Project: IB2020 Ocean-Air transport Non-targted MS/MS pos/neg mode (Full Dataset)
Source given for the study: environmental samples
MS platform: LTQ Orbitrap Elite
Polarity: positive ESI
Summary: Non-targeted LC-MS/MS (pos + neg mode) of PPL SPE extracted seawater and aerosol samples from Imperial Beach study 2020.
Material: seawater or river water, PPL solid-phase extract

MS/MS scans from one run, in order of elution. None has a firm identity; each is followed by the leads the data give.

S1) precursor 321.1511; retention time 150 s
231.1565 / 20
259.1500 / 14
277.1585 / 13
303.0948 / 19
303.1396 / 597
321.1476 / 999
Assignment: Losses from the precursor: H2O to 303.1396. Tentative formulas, best first: C18H25O3S+, score 0.68. The first would be C18H24O3S as [M+H]+. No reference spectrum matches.

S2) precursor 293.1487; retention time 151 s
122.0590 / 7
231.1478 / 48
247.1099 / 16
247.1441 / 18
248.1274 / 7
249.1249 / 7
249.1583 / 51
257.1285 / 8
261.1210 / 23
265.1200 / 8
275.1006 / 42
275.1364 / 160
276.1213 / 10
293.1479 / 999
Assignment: Composition C15H21N2O4+; not identified further.

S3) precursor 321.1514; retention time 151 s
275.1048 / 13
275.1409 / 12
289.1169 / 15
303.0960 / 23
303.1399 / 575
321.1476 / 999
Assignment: Best ion formula, uncertain: C17H22NO5+. What was isolated is the M+1 isotope of that ion.

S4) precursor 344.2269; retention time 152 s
87.0434 / 999 C4H7O2+
131.0694 / 133 C6H11O3+
157.0851 / 81 C8H13O3+
175.0957 / 424 C8H15O4+
185.0909 / 107
229.1544 / 70
270.1692 / 69
280.1170 / 145
300.1679 / 65
308.1107 / 93
309.0953 / 68
326.0029 / 229
326.1185 / 217
326.1536 / 87
Assignment: Best ion formula, uncertain: C14H34NO8+. Estimated probability 0.50.
Possible structures for C14H30O8 [M+NH4]+ (probability): 0.30 heptaethylene glycol, OCCOCCOCCOCCOCCOCCOCCO; 0.70 something else

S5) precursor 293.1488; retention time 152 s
231.1136 / 12
231.1482 / 24 C14H19N2O+ (loss of CH2O3)
247.1111 / 13
247.1451 / 11
248.1268 / 8 C14H18NO3+ (loss of CH3NO)
249.1236 / 9
249.1584 / 29 C14H21N2O2+ (loss of CO2)
257.0924 / 9
261.1207 / 15
265.1181 / 7
275.1028 / 54
275.1375 / 151 C15H19N2O3+ (loss of H2O)
276.1203 / 12
293.1480 / 999 C15H21N2O4+ (precursor)
Assignment: [M+H]+ of C15H20N2O4; best candidate, uncertain: Epiderstatin, CC1CC(C)C(O)=NC1=CC(=O)CC1CC(=O)N=C(O)C1. Estimated probability 0.56.
Possible structures for C15H20N2O4 [M+H]+ (probability): 0.56 Epiderstatin, CC1CC(C)C(O)=NC1=CC(=O)CC1CC(=O)N=C(O)C1; 0.03 CC1(C)CC(=N)C(=C(O)CC2CC(=O)NC(=O)C2)C(=O)C1; 0.41 something else

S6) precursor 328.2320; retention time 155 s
89.0591 / 747 C4H9O2+
90.0623 / 25
107.0697 / 32
133.0852 / 999 C6H13O3+
134.0886 / 47
151.0958 / 37
177.1113 / 334 C8H17O4+
178.1147 / 25
195.1219 / 85 C8H19O5+
239.1478 / 102 C10H23O6+ (loss of C4H11NO)
283.1739 / 829 C12H27O7+ (loss of C2H7N)
284.1772 / 83
Assignment: [M+NH4]+ of C14H30O7; best candidate, uncertain: CCOCCOCCOCCOCCOCCOCCO. Likely class: Organooxygen compounds. Estimated probability 0.63.
Possible structures for C14H30O7 [M+NH4]+ (probability): 0.63 CCOCCOCCOCCOCCOCCOCCO; 0.37 something else

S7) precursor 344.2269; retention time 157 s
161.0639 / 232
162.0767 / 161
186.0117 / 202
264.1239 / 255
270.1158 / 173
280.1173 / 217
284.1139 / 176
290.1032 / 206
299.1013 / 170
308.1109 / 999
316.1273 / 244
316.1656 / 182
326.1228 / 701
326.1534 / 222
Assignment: Best ion formula, uncertain: C14H34NO8+. This scan alone may not settle the call.

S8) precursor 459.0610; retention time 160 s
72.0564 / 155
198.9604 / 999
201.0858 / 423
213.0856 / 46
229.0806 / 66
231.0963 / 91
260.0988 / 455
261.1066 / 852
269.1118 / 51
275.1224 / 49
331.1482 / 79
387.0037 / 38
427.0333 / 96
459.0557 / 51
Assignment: Tentative formulas, best first: C18H20ClN2O8S+, score 0.32. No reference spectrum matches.

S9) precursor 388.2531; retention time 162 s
87.0434 / 999 C4H7O2+
89.0591 / 81 C4H9O2+
113.0589 / 110 C6H9O2+
117.0904 / 35
131.0695 / 479 C6H11O3+
133.0851 / 80 C6H13O3+
157.0851 / 43 C8H13O3+
175.0955 / 121 C8H15O4+
201.1114 / 45 C10H17O4+
219.1217 / 150
307.1730 / 48 C14H27O7+ (loss of C2H11NO2)
343.1247 / 31
370.1354 / 33
371.1205 / 56
Assignment: Tentatively Octaethylene glycol, OCCOCCOCCOCCOCCOCCOCCOCCO or a related isomer (C16H34O9, [M+NH4]+). Estimated probability 0.65.
Possible structures for C16H34O9 [M+NH4]+ (probability): 0.45 Octaethylene glycol, OCCOCCOCCOCCOCCOCCOCCOCCO; 0.55 something else

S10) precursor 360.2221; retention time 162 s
87.0434 / 999 C4H7O2+
89.0590 / 91 C4H9O2+
95.0485 / 29
113.0590 / 95 C6H9O2+
117.0901 / 30
131.0695 / 409 C6H11O3+
133.0855 / 58 C6H13O3+
157.0850 / 31
175.0955 / 99 C8H15O4+
201.1109 / 30
219.1217 / 101
342.0977 / 29
342.1442 / 52
342.1833 / 44
Assignment: Best ion formula, uncertain: C14H34NO9+. Another ion of the same compound would help confirm this. Estimated probability 0.76.

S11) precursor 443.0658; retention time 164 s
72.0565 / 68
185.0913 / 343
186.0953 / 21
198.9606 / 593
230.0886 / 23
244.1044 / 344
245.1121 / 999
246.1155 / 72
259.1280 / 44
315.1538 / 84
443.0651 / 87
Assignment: Tentative formulas, best first: C18H20ClN2O7S+, score 0.47. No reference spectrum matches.

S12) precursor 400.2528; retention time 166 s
87.0433 / 999 C4H7O2+
131.0696 / 279 C6H11O3+
175.0953 / 312 C8H15O4+
183.1472 / 152
190.1065 / 574 C8H16NO4+
219.1214 / 421 C10H19O5+
308.2043 / 125 C14H30NO6+ (loss of C3H8O3)
340.1305 / 128
364.0980 / 124
364.1353 / 131
365.1170 / 131
382.1025 / 142
382.1422 / 444
382.1872 / 256
Assignment: Best ion formula, uncertain: C17H38NO9+. This scan alone may not settle the call. Estimated probability 0.80.

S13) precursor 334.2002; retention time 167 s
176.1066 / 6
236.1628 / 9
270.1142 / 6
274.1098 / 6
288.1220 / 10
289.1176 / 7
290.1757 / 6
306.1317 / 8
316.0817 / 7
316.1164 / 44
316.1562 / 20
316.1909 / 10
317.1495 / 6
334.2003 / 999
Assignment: Best ion formula, uncertain: C19H28NO4+. This spectrum alone may not be enough to confirm it.

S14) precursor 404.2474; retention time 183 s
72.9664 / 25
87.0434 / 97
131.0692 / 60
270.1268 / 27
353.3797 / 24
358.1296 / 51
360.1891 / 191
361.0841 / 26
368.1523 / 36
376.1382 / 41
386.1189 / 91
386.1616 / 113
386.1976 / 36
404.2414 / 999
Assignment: Best ion formula, uncertain: C16H38NO10+. Another ion of the same compound would help confirm this.

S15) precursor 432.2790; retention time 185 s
87.0433 / 999 C4H7O2+
89.0590 / 213 C4H9O2+
95.0482 / 43 C6H7O+
113.0590 / 145 C6H9O2+
117.0901 / 36
131.0695 / 310 C6H11O3+
133.0851 / 272 C6H13O3+
157.0851 / 88 C8H13O3+
175.0955 / 173 C8H15O4+
177.1109 / 78 C8H17O4+
219.1213 / 60 C10H19O5+
414.1126 / 63
414.1595 / 107
415.1471 / 49
Assignment: [M+NH4]+ of C18H38O10; probably Nonaethylene glycol, OCCOCCOCCOCCOCCOCCOCCOCCOCCO or a near isomer. Estimated probability 0.79.
Possible structures for C18H38O10 [M+NH4]+ (probability): 0.38 Nonaethylene glycol, OCCOCCOCCOCCOCCOCCOCCOCCOCCO; 0.62 something else

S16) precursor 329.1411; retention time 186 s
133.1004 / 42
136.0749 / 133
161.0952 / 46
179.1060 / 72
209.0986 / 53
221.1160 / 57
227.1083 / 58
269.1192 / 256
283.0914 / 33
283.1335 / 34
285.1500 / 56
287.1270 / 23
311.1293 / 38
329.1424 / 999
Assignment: Losses from the precursor: H2O to 311.1293, CO2 to 285.1500, C2H4O2 to 269.1192. By mass alone: 136.0749 C8H10NO+, 133.1004 C10H13+. Possible markers: 136.0749 (tyrosine immonium). No formula scored well. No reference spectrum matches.

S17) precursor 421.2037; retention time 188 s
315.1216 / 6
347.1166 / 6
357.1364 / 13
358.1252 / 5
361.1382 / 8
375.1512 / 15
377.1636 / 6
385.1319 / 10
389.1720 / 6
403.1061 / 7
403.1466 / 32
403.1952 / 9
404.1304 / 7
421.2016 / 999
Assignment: Best ion formula, uncertain: C17H34NaO10+. Another ion of the same compound would help confirm this.

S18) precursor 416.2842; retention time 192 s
87.0434 / 43 C4H7O2+
89.0590 / 741 C4H9O2+
90.0623 / 42
107.0695 / 29
133.0851 / 999 C6H13O3+
134.0884 / 85
177.1112 / 294 C8H17O4+
178.1147 / 32
221.1374 / 37
239.1482 / 29
283.1737 / 43 C12H27O7+
327.1993 / 44 C14H31O8+ (loss of C4H11NO)
371.2255 / 163 C16H35O9+ (loss of C2H7N)
372.2284 / 40
Assignment: Ion C18H42NO9+, likely [M+NH4]+ of C18H38O9; structure open. Estimated probability 0.84.
Possible structures for C18H38O9 [M+NH4]+ (probability): 0.41 3,6,9,12,15,18,21,24-octaoxahexacosan-1-ol, CCOCCOCCOCCOCCOCCOCCOCCOCCO; 0.59 something else

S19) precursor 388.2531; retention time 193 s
87.0431 / 38
89.0590 / 853 C4H9O2+ (*CCOCCO)
107.0695 / 40 C4H11O3+ (*OCCOCCO)
131.0695 / 21
133.0851 / 999 C6H13O3+ (*CCOCCOCCO)
177.1111 / 259 C8H17O4+ (*CCOCCOCCOCCO)
221.1376 / 31
239.1478 / 37
283.1740 / 36
327.2005 / 27
371.2250 / 112 C16H35O9+ (loss of NH3)
Assignment: Likely Octaethylene glycol, OCCOCCOCCOCCOCCOCCOCCOCCO (C16H34O9, [M+NH4]+). Likely class: Organooxygen compounds. Estimated probability 0.90.
Possible structures for C16H34O9 [M+NH4]+ (probability): 0.90 Octaethylene glycol, OCCOCCOCCOCCOCCOCCOCCOCCO; 0.10 something else

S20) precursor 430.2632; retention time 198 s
87.0435 / 605 C4H7O2+
89.0591 / 634 C4H9O2+
103.0383 / 999 C4H7O3+
113.0592 / 79 C6H9O2+
131.0696 / 286 C6H11O3+
133.0853 / 851 C6H13O3+
147.0646 / 182 C6H11O4+
163.0957 / 108 C7H15O4+
175.0958 / 170 C8H15O4+
177.1114 / 254 C8H17O4+
191.0912 / 67 C8H15O5+
207.1219 / 87 C9H19O5+
235.1165 / 72 C10H19O6+
385.2045 / 97 C16H33O10+ (loss of C2H7N)
Assignment: [M+NH4]+ of C18H36O10; best candidate, uncertain: CCOC(=O)COCCOCCOCCOCCOCCOCCOCCO. Likely class: Carboxylic acids and derivatives. Estimated probability 0.69.
Possible structures for C18H36O10 [M+NH4]+ (probability): 0.69 CCOC(=O)COCCOCCOCCOCCOCCOCCOCCO; 0.05 COC(=O)CCOCCOCCOCCOCCOCCOCCOCCO; 0.26 something else

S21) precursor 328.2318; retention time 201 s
87.0433 / 548 C4H7O2+
89.0589 / 260 C4H9O2+
117.0538 / 999 C5H9O3+
131.0695 / 260 C6H11O3+
133.0851 / 245 C6H13O3+
161.0801 / 111 C7H13O4+
177.1114 / 70 C8H17O4+
219.1212 / 414
237.1311 / 68
264.1224 / 67
282.1333 / 65
292.1172 / 79
310.1271 / 240
311.1696 / 90
Assignment: Ion C14H34NO7+, likely [M+NH4]+ of C14H30O7; structure open. Estimated probability 0.78.
Possible structures for C14H30O7 [M+NH4]+ (probability): 0.12 2-[2-[2-[2-(2,2-diethoxyethoxy)ethoxy]ethoxy]ethoxy]ethanol, CCOC(COCCOCCOCCOCCO)OCC; 0.88 something else

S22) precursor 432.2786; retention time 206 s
87.0430 / 36
89.0590 / 853 C4H9O2+ (*CCOCCO)
107.0690 / 37
131.0691 / 29
133.0851 / 999 C6H13O3+ (*CCOCCOCCO)
177.1112 / 267 C8H17O4+ (*CCOCCOCCOCCO)
239.1472 / 23
283.1715 / 26
415.2500 / 45
Assignment: Likely Nonaethylene glycol, OCCOCCOCCOCCOCCOCCOCCOCCOCCO (C18H38O10, [M+NH4]+). Estimated probability 0.88.
Possible structures for C18H38O10 [M+NH4]+ (probability): 0.88 Nonaethylene glycol, OCCOCCOCCOCCOCCOCCOCCOCCOCCO; 0.12 something else

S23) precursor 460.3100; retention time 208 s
87.0433 / 39
89.0589 / 764 C4H9O2+
90.0621 / 33
107.0694 / 32
131.0694 / 33
133.0850 / 999 C6H13O3+
134.0882 / 65
177.1110 / 268 C8H17O4+
178.1143 / 23
221.1371 / 36
283.1734 / 20
371.2243 / 21
415.2511 / 74 C18H39O10+ (loss of C2H7N)
Assignment: [M+NH4]+ of C20H42O10; best candidate, uncertain: PEG-10EO, CCOCCOCCOCCOCCOCCOCCOCCOCCOCCO. Estimated probability 0.55.
Possible structures for C20H42O10 [M+NH4]+ (probability): 0.55 PEG-10EO, CCOCCOCCOCCOCCOCCOCCOCCOCCOCCO; 0.45 something else

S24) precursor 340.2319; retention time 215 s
87.0434 / 999 C4H7O2+
88.0467 / 37
89.0591 / 34
113.0590 / 21
131.0696 / 159 C6H11O3+
157.0852 / 76 C8H13O3+
175.0958 / 537 C8H15O4+
176.0992 / 41
219.1215 / 23
263.1477 / 82 C12H23O6+ (loss of C3H11NO)
308.2054 / 273 C14H30NO6+ (loss of CH4O)
309.2088 / 40
340.2322 / 792 C15H34NO7+ (precursor)
Assignment: Best ion formula, uncertain: C15H34NO7+. This scan alone may not settle the call. Estimated probability 0.75.

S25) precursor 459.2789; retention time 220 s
87.0435 / 66 C4H7O2+
89.0591 / 999 C4H9O2+ (*CCOCCO)
90.0623 / 49
107.0696 / 38
131.0697 / 27
133.0852 / 760 C6H13O3+ (*CCOCCOCCO)
134.0886 / 59
177.1114 / 111 C8H17O4+ (*CCOCCOCCOCCO)
Assignment: Likely decaethylene glycol, OCCOCCOCCOCCOCCOCCOCCOCCOCCOCCO (C20H42O11, [M+H]+). Estimated probability 0.72.
Possible structures for C20H42O11 [M+H]+ (probability): 0.72 decaethylene glycol, OCCOCCOCCOCCOCCOCCOCCOCCOCCOCCO; 0.28 something else

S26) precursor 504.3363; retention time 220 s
87.0434 / 55 C4H7O2+
89.0590 / 854 C4H9O2+
90.0623 / 34
107.0694 / 34
131.0696 / 37
133.0851 / 999 C6H13O3+
134.0883 / 64
177.1111 / 242 C8H17O4+
221.1372 / 29
459.2775 / 34
Assignment: [M+NH4]+ of C22H46O11; best candidate, uncertain: CCOCCOCCOCCOCCOCCOCCOCCOCCOCCOCCO. Likely class: Organooxygen compounds. Estimated probability 0.64.
Possible structures for C22H46O11 [M+NH4]+ (probability): 0.64 CCOCCOCCOCCOCCOCCOCCOCCOCCOCCOCCO; 0.03 OCCOCCOCCOCCOCCCCOCCOCCOCCOCCOCCO; 0.33 something else

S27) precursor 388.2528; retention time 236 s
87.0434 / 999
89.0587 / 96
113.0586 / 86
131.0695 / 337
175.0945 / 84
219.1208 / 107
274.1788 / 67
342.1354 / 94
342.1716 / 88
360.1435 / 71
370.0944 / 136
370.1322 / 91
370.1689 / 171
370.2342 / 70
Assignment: By mass alone: 131.0695 C6H11O3+, 89.0587 C4H9O2+, 87.0434 C4H7O2+. No formula scored well. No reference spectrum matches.

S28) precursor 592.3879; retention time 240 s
87.0435 / 113 C4H7O2+
89.0589 / 999 C4H9O2+
107.0691 / 48 C4H11O3+
118.0892 / 27
133.0850 / 985 C6H13O3+
136.8525 / 28
141.8486 / 25
148.8592 / 28
175.0945 / 36
177.1111 / 202 C8H17O4+
184.0883 / 26
210.1573 / 26
218.2193 / 25
219.8076 / 27
Assignment: Ion C26H58NO13+, likely [M+NH4]+ of C26H54O13; structure open. Estimated probability 0.75.
Possible structures for C26H54O13 [M+NH4]+ (probability): 0.43 CCOCCOCCOCCOCCOCCOCCOCCOCCOCCOCCOCCOCCO; 0.05 OCCOCCOCCOCCOCCOCCCCOCCOCCOCCOCCOCCOCCO; 0.52 something else

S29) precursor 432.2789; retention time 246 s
73.0277 / 30
73.0641 / 21
87.0433 / 999 C4H7O2+
89.0590 / 145 C4H9O2+
95.0483 / 33
113.0589 / 142 C6H9O2+
117.0903 / 36
131.0694 / 270 C6H11O3+
133.0851 / 183 C6H13O3+
157.0850 / 57 C8H13O3+
175.0954 / 115 C8H15O4+
177.1113 / 34
219.1212 / 35
368.2249 / 25
Assignment: [M+NH4]+ of C18H38O10; best candidate, uncertain: Nonaethylene glycol, OCCOCCOCCOCCOCCOCCOCCOCCOCCO. Estimated probability 0.64.
Possible structures for C18H38O10 [M+NH4]+ (probability): 0.64 Nonaethylene glycol, OCCOCCOCCOCCOCCOCCOCCOCCOCCO; 0.36 something else
